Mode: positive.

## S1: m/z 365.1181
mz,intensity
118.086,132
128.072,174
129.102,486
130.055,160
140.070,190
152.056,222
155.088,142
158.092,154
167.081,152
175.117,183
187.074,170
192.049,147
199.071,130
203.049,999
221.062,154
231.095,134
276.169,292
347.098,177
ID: Low-mass fragments fit 128.072 C6H10NO2+, 118.086 C5H12NO2+. Formula: undetermined. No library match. Retention 1.6 min.

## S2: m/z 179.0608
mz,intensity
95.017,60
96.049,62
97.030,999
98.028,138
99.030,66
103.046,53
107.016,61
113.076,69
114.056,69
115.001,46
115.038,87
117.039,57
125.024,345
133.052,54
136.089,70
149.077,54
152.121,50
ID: Low-mass fragments fit 114.056 C5H8NO2+. Formula: undetermined. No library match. Retention 1.8 min.

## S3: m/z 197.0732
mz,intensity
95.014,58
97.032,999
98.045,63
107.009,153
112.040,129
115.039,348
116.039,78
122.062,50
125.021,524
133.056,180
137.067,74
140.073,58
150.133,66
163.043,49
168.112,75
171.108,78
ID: Losses from the precursor: CH2O2 + H2O to 133.056. Formula: undetermined. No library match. Retention 2.1 min.

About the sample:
Source given for the study: Colostethus panamansis
Instrument: maXis
Sample: medium: R2A broth; extract: ethyl acetate; setting: ventral skin
Project: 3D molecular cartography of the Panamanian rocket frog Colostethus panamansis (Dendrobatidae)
